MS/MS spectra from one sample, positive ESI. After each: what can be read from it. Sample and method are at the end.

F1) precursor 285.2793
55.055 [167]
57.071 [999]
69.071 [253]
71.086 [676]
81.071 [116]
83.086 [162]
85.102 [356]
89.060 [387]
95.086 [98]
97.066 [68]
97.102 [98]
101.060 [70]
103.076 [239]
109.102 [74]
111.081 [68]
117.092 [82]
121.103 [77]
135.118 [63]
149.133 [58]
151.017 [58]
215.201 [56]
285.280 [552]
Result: Likely stearic acid, CCCCCCCCCCCCCCCCCC(=O)O or a close isomer (C18H36O2, [M+H]+). Class: Fatty Acyls. It comes off at 0.0 min.
Fragment ions: 55.055 C4H7+ | 57.071 C4H9+ | 69.071 C5H9+ | 71.086 C5H11+ | 81.071 C6H9+ | 83.086 C6H11+ | 85.102 C6H13+ | 95.086 C7H11+ | 97.066 C6H9O+ | 97.102 C7H13+ | 101.060 C5H9O2+ | 103.076 C5H11O2+ | 109.102 C8H13+ | 111.081 C7H11O+ | 117.092 C6H13O2+ | 135.118 C10H15+ | 149.133 C11H17+ | 215.201 C13H27O2+ loss of C5H10 | 285.280 C18H37O2+ precursor
Ranked candidates for C18H36O2 [M+H]+: stearic acid, CCCCCCCCCCCCCCCCCC(=O)O 0.26 | ethyl hexadecanoate, CCCCCCCCCCCCCCCC(=O)OCC 0.06 | something else 0.68

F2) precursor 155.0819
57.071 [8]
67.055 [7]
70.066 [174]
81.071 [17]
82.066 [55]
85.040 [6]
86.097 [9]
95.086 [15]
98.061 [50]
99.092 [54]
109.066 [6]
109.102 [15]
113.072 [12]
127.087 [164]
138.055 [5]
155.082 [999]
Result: Likely Cyclo-prolylglycine, O=C1NCC(=O)N2CCCC12 or a close isomer (C7H10N2O2, [M+H]+). Class: Carboxylic acids and derivatives. It comes off at 0.4 min.
Fragment ions: 57.071 C4H9+ loss of C3H2N2O2 | 70.066 C4H8N+ loss of C3H3NO2 | 81.071 C6H9+ loss of CH2N2O2 | 82.066 C5H8N+ loss of C2H3NO2 | 98.061 C5H8NO+ loss of C2H3NO | 99.092 C5H11N2+ loss of C2O2 | 113.072 C5H9N2O+ loss of C2H2O | 127.087 C6H11N2O+ loss of CO | 155.082 C7H11N2O2+ precursor
Ranked candidates for C7H10N2O2 [M+H]+: Cyclo-prolylglycine, O=C1NCC(=O)N2CCCC12 0.46 | something else 0.54

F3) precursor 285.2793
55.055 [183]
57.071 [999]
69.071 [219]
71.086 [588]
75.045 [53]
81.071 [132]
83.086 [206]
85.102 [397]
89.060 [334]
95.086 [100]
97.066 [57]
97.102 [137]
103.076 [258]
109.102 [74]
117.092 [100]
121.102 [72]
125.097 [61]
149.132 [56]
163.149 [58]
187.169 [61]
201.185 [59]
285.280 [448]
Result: Likely stearic acid, CCCCCCCCCCCCCCCCCC(=O)O or a close isomer (C18H36O2, [M+H]+). Class: Fatty Acyls. It comes off at 0.5 min.
Fragment ions: 55.055 C4H7+ | 57.071 C4H9+ | 69.071 C5H9+ | 71.086 C5H11+ | 75.045 C3H7O2+ | 81.071 C6H9+ | 83.086 C6H11+ | 85.102 C6H13+ | 95.086 C7H11+ | 97.066 C6H9O+ | 97.102 C7H13+ | 103.076 C5H11O2+ | 109.102 C8H13+ | 117.092 C6H13O2+ | 121.102 C9H13+ | 125.097 C8H13O+ | 285.280 C18H37O2+ precursor
Ranked candidates for C18H36O2 [M+H]+: stearic acid, CCCCCCCCCCCCCCCCCC(=O)O 0.26 | ethyl hexadecanoate, CCCCCCCCCCCCCCCC(=O)OCC 0.06 | something else 0.68

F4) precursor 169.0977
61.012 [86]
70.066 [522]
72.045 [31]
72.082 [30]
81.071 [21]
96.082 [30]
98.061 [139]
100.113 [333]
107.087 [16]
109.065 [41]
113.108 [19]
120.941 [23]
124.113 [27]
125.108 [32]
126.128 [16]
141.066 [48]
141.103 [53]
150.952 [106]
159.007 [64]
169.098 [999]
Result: Tentatively Cyclo(-Ala-Pro), CC1N=C(O)C2CCCN2C1=O (C8H12N2O2, [M+H]+). It comes off at 0.6 min.
Fragment ions: 70.066 C4H8N+ loss of C4H5NO2 | 72.045 C3H6NO+ loss of C5H7NO | 72.082 C4H10N+ loss of C4H3NO2 | 81.071 C6H9+ loss of C2H4N2O2 | 96.082 C6H10N+ loss of C2H3NO2 | 98.061 C5H8NO+ loss of C3H5NO | 109.065 C7H9O+ loss of CH4N2O | 125.108 C7H13N2+ loss of CO2 | 141.066 C6H9N2O2+ loss of C2H4 | 141.103 C7H13N2O+ loss of CO | 169.098 C8H13N2O2+ precursor
Ranked candidates for C8H12N2O2 [M+H]+: Cyclo(-Ala-Pro), CC1N=C(O)C2CCCN2C1=O 0.63 | N-prop-2-enoylpyrrolidine-2-carboxamide, C=CC(=O)NC(=O)C1CCCN1 0.06 | something else 0.31

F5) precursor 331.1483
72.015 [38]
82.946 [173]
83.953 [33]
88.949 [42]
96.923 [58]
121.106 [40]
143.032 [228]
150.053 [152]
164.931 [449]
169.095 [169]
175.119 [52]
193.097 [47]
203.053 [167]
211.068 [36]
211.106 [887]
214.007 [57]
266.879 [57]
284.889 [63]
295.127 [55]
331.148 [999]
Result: Ion C12H24N2NaO7+, likely [M+Na]+ of C12H24N2O7; structure open. A better scan would help confirm this. It comes off at 0.6 min.
Fragment ions: 143.032 C4H8NaO4+ | 150.053 C6H9NNaO2+ | 169.095 C6H14N2NaO2+ | 203.053 C6H12NaO6+ | 211.106 C8H16N2NaO3+ | 331.148 C12H24N2NaO7+ precursor

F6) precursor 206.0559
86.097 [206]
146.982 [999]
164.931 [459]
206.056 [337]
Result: Tentatively Phosphocholine, C[N+](C)(C)CCOP(=O)([O-])O (C5H14NO4P, [M+Na]+). It comes off at 0.6 min.
Fragment ions: 86.097 C5H12N+ | 146.982 C2H5NaO4P+ loss of C3H9N | 206.056 C5H14NNaO4P+ precursor
Ranked candidates for C5H14NO4P [M+Na]+: Phosphocholine, C[N+](C)(C)CCOP(=O)([O-])O 0.67 | something else 0.33

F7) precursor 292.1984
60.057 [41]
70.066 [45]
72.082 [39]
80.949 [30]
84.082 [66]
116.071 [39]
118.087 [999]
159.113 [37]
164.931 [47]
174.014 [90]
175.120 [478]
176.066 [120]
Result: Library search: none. Formula: undetermined. By mass alone: 118.087 C5H12NO2+, 84.082 C5H10N+. It comes off at 0.6 min.

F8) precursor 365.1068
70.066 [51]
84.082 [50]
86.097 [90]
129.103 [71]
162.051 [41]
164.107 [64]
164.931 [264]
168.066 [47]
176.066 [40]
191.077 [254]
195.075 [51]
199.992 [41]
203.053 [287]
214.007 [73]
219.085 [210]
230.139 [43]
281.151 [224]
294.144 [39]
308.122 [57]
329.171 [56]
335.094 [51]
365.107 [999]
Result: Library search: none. Formula: undetermined. Neutral losses: C6H10O5 to 203.053. By mass alone: 168.066 C8H10NO3+, 164.107 C10H14NO+, 129.103 C6H13N2O+, 86.097 C5H12N+, 84.082 C5H10N+. It comes off at 0.6 min.

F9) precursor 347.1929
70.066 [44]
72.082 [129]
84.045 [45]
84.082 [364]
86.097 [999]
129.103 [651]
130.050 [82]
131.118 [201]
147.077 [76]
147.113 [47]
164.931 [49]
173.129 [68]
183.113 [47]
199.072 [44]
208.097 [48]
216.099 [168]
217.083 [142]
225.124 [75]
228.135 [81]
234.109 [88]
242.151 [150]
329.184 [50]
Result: Tentatively Ile-Gln-Ser, CCC(C)C(N)C(=O)NC(CCC(N)=O)C(=O)NC(CO)C(=O)O or a related isomer (C14H26N4O6, [M+H]+). Class: Polypeptides. It comes off at 0.7 min.
Fragment ions: 70.066 C4H8N+ | 72.082 C4H10N+ | 84.045 C4H6NO+ | 84.082 C5H10N+ | 86.097 C5H12N+ | 129.103 C6H13N2O+ | 130.050 C5H8NO3+ | 131.118 C6H15N2O+ | 147.077 C5H11N2O3+ | 147.113 C6H15N2O2+ | 173.129 C8H17N2O2+ | 183.113 C9H15N2O2+ | 199.072 C8H11N2O4+ | 208.097 C11H14NO3+ | 216.099 C8H14N3O4+ | 217.083 C8H13N2O5+ | 225.124 C11H17N2O3+ | 228.135 C10H18N3O3+ | 234.109 C8H16N3O5+ | 242.151 C11H20N3O3+ | 329.184 C14H25N4O5+ loss of H2O
Ranked candidates for C14H26N4O6 [M+H]+: Ile-Gln-Ser, CCC(C)C(N)C(=O)NC(CCC(N)=O)C(=O)NC(CO)C(=O)O 0.20 | Leu-Gln-Ser, CC(C)CC(N)C(=O)NC(CCC(N)=O)C(=O)NC(CO)C(=O)O 0.12 | something else 0.68

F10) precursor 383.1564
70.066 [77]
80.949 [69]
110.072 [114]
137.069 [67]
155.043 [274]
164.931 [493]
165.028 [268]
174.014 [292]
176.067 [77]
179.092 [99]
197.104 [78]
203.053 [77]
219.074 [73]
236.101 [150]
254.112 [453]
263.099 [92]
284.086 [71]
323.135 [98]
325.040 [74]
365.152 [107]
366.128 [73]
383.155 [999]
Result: Tentative composition C14H24N4NaO7+. A better scan would help confirm this. It comes off at 0.7 min.
Fragment ions: 70.066 C4H8N+ | 110.072 C5H8N3+ | 137.069 C5H10N2NaO+ | 155.043 C4H8N2NaO3+ | 165.028 C5H6N2NaO3+ | 176.067 C5H10N3O4+ | 197.104 C8H13N4O2+ | 203.053 C6H12NaO6+ | 219.074 C6H11N4O5+ | 236.101 C9H15N3NaO3+ | 254.112 C9H17N3NaO4+ | 284.086 C9H15N3NaO6+ loss of C5H9NO | 323.135 C12H20N4NaO5+ loss of C2H4O2 | 366.128 C14H21N3NaO7+ loss of NH3 | 383.155 C14H24N4NaO7+ precursor

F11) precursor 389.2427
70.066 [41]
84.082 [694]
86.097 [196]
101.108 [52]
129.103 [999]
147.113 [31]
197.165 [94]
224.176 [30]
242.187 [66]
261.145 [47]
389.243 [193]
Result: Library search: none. Formula: undetermined. By mass alone: 129.103 C6H13N2O+, 101.108 C5H13N2+, 86.097 C5H12N+, 84.082 C5H10N+. It comes off at 0.7 min.

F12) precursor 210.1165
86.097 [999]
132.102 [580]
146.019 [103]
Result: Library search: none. Formula candidates: C8H20NO3S+, score 0.69. If C8H20NO3S+: assigned ions: 132.102 C6H14NO2+, 86.097 C5H12N+. It comes off at 0.7 min.

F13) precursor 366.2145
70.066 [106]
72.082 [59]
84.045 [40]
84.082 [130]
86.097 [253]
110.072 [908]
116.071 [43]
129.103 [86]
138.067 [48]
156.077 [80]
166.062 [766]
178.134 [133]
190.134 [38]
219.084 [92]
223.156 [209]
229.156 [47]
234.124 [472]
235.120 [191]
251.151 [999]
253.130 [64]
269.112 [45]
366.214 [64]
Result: Tentatively CC(C)CC(N)C(=O)NC(Cc1cnc[nH]1)C(=O)N1CCCC1C(=O)O or a related isomer (C17H27N5O4, [M+H]+). It comes off at 0.7 min.
Fragment ions: 70.066 C4H8N+ | 72.082 C4H10N+ | 84.045 C4H6NO+ | 84.082 C5H10N+ | 86.097 C5H12N+ | 110.072 C5H8N3+ | 116.071 C5H10NO2+ | 129.103 C6H13N2O+ | 138.067 C6H8N3O+ | 156.077 C6H10N3O2+ | 166.062 C7H8N3O2+ | 178.134 C10H16N3+ | 223.156 C11H19N4O+ | 229.156 C11H21N2O3+ | 234.124 C12H16N3O2+ | 235.120 C11H15N4O2+ | 251.151 C12H19N4O2+ | 253.130 C11H17N4O3+ | 366.214 C17H28N5O4+ precursor
Ranked candidates for C17H27N5O4 [M+H]+: CC(C)CC(N)C(=O)NC(Cc1cnc[nH]1)C(=O)N1CCCC1C(=O)O 0.39 | CCC(C)C(N)C(=O)NC(Cc1cnc[nH]1)C(=O)N1CCCC1C(=O)O 0.17 | something else 0.44

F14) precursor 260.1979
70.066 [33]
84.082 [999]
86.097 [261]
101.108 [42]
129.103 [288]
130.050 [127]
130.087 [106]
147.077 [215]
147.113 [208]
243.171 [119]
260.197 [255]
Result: Tentatively H-Lys-Leu-OH, CC(C)CC(NC(=O)C(N)CCCCN)C(=O)O or a related isomer (C12H25N3O3, [M+H]+). Class: Carboxylic acids and derivatives. It comes off at 0.7 min.
Fragment ions: 84.082 C5H10N+ | 86.097 C5H12N+ | 101.108 C5H13N2+ | 129.103 C6H13N2O+ | 130.050 C5H8NO3+ | 130.087 C6H12NO2+ | 147.077 C5H11N2O3+ | 147.113 C6H15N2O2+ | 243.171 C12H23N2O3+ loss of NH3 | 260.197 C12H26N3O3+ precursor
Ranked candidates for C12H25N3O3 [M+H]+: H-Lys-Leu-OH, CC(C)CC(NC(=O)C(N)CCCCN)C(=O)O 0.56 | Lysyl-Isoleucine, CCC(C)C(NC(=O)C(N)CCCCN)C(=O)O 0.04 | something else 0.40

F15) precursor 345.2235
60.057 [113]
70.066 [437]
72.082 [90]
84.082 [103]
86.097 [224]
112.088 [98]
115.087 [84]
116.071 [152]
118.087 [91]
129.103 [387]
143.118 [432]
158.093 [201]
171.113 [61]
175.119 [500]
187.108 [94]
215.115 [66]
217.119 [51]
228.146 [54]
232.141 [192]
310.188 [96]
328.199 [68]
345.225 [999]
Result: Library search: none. Formula: undetermined. By mass alone: 158.093 C6H12N3O2+, 143.118 C7H15N2O+, 129.103 C6H13N2O+, 118.087 C5H12NO2+, 116.071 C5H10NO2+, 115.087 C5H11N2O+, 112.088 C5H10N3+, 86.097 C5H12N+, 84.082 C5H10N+. It comes off at 0.7 min.

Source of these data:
Acquired on: Q Exactive
Sample metadata: treatment: chemical mixture added; time: 24 h; run type: medium control; method: C18 reverse phase, positive ESI, Q Exactive; extract: methanol-water 1:1
Dataset: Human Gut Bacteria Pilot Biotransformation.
